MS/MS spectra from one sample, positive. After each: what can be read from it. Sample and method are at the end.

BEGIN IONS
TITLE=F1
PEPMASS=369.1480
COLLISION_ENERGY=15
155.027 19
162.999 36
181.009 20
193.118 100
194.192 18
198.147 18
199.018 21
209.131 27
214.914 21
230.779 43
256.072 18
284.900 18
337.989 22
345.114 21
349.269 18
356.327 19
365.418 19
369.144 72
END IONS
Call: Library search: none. No formula scored well. Neutral losses: C6H8O6 to 193.118. Elutes at 5.0 min.

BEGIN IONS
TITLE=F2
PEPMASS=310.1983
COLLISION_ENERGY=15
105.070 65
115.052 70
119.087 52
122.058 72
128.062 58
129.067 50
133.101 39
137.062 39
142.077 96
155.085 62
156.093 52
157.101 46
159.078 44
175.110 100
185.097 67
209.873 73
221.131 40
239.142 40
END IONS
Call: The ion is C17H28NO4+. A better scan would help confirm this. Elutes at 5.9 min.

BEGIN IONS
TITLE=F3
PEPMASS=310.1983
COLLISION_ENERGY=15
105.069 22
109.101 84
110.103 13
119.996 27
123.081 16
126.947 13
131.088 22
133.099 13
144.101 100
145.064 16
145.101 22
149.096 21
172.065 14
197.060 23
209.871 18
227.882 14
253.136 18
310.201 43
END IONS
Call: Best ion formula, uncertain: C17H28NO4+. A better scan would help confirm this. (p = 0.80). Elutes at 6.5 min.
Peak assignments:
- 310.201 = precursor
- 149.096 = C10H13O+
- 145.064 = C10H9O+
- 144.101 = C7H14NO2+
- 123.081 = C8H11O+
- 109.101 = C8H13+
- 105.069 = C8H9+

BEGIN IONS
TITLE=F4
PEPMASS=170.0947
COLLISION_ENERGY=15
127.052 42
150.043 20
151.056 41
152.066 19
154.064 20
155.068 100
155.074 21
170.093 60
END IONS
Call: The ion is C12H12N+. A better scan would help confirm this. Much of the strong signal is not assigned to this ion. Elutes at 9.6 min.

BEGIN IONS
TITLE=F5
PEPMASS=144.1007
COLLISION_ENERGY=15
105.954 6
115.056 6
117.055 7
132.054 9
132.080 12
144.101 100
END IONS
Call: The ion is C7H14NO2+. A better scan would help confirm this. Elutes at 9.7 min.

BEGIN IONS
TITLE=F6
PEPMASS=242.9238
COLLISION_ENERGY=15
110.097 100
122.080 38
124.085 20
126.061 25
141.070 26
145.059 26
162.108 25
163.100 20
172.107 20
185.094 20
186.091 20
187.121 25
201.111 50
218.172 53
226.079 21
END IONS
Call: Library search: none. No formula scored well. The spectrum may be mixed. Elutes at 9.9 min.

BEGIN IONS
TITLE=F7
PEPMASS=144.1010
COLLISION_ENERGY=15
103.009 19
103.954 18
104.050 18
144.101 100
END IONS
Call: Best ion formula, uncertain: C7H14NO2+. A better scan would help confirm this. Elutes at 10.0 min.

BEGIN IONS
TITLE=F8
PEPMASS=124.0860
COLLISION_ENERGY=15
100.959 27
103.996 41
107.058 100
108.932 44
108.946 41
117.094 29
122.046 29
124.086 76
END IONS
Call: The ion is C6H10N3+. A better scan would help confirm this. Much of the strong signal is not assigned to this ion. Elutes at 10.1 min.

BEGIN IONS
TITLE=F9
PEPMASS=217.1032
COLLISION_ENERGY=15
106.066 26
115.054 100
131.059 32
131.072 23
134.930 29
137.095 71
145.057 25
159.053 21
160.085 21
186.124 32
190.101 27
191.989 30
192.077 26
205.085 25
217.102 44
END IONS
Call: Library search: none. No formula scored well. Small ions: 115.054 C9H7+. Elutes at 10.3 min.

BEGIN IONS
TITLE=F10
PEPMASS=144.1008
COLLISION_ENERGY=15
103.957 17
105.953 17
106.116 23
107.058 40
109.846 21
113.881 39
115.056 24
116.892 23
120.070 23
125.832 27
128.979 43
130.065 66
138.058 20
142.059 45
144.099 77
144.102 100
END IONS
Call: Best ion formula, uncertain: C7H14NO2+. A better scan would help confirm this. Much of the strong signal is not assigned to this ion. Elutes at 10.8 min.

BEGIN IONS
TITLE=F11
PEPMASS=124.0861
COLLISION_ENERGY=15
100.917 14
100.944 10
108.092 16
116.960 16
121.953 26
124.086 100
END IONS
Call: The ion is C6H10N3+. A better scan would help confirm this. Elutes at 11.1 min.

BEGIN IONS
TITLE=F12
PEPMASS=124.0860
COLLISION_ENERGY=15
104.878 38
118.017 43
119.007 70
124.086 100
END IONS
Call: Best ion formula, uncertain: C6H10N3+. A better scan would help confirm this. Much of the strong signal is not assigned to this ion. Elutes at 11.4 min.

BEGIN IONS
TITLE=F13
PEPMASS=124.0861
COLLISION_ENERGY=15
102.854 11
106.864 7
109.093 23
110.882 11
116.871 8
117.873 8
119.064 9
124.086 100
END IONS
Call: Best ion formula, uncertain: C6H10N3+. A better scan would help confirm this. Elutes at 11.7 min.

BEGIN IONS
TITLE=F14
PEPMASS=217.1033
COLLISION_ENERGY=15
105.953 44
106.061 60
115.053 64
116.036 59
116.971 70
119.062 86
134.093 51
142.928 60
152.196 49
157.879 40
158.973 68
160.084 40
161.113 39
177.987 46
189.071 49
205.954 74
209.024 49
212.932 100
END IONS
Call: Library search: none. No formula scored well. Neutral losses: C2H4 to 189.071. Elutes at 11.7 min.

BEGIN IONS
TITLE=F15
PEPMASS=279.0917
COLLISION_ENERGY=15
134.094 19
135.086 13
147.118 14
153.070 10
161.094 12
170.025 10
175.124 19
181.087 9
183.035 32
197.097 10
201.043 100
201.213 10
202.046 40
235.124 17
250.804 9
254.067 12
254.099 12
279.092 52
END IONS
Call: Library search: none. Tentative formulas, best first: C12H15N4O2S+ (64% of fragment height). Small ions: 147.118 C11H15+. The spectrum may be mixed. Elutes at 11.9 min.

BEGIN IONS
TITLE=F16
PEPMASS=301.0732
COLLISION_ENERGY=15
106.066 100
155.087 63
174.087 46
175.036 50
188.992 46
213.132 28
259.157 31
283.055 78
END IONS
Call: The ion is C18H15NaOP+. Another ion of the same compound would help confirm this. Much of the strong signal is not assigned to this ion. The spectrum may be mixed. Elutes at 12.0 min.

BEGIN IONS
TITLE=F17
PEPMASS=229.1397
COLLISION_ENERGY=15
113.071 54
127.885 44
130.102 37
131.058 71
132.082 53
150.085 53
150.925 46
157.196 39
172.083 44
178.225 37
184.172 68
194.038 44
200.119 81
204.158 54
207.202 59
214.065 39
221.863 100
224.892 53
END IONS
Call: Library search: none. No formula scored well. Elutes at 12.1 min.

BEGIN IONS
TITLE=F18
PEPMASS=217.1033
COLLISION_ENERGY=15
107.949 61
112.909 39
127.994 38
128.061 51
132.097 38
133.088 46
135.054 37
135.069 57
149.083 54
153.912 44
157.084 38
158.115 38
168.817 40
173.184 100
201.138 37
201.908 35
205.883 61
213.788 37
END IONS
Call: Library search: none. No formula scored well. Elutes at 12.3 min.

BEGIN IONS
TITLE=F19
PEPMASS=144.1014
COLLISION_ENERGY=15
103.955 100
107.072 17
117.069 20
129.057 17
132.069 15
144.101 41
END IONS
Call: Best ion formula, uncertain: C7H14NO2+. Much of the strong signal is not assigned to this ion. Elutes at 12.5 min.

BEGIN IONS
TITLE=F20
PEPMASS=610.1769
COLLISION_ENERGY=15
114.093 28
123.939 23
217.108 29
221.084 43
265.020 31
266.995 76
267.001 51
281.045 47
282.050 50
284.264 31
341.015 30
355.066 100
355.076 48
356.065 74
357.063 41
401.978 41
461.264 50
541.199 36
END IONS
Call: Best ion formula, uncertain: C27H32NO15+. Elutes at 12.8 min.

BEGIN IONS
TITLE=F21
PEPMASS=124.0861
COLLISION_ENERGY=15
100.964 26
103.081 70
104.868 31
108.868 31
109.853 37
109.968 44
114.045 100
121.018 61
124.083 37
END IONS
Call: The ion is C6H10N3+. A better scan would help confirm this. Much of the strong signal is not assigned to this ion. Elutes at 13.0 min.

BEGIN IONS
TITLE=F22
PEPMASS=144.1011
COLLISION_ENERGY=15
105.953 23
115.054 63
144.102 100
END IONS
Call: Best ion formula, uncertain: C7H14NO2+. A better scan would help confirm this. The spectrum may be mixed. Elutes at 13.0 min.

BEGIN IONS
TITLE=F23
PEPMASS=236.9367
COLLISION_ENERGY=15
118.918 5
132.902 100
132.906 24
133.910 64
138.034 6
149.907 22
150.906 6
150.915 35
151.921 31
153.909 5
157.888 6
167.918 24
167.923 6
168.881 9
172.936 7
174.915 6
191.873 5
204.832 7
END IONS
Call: Reads as inorganic or metal-containing ion. (p = 0.80). Elutes at 13.7 min.

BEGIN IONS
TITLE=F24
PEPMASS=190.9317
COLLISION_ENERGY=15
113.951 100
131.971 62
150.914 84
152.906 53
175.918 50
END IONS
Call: Reads as inorganic or metal-containing ion. A better scan would help confirm this. (p = 0.77). Elutes at 14.2 min.

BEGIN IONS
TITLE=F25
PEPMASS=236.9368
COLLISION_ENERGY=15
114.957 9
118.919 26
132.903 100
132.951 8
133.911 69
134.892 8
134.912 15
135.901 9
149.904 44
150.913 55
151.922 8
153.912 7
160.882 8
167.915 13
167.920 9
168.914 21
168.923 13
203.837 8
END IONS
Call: Reads as inorganic or metal-containing ion. (p = 0.80). Elutes at 14.2 min.

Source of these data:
Mass spectrometer: Waters SYNAPT G2-S
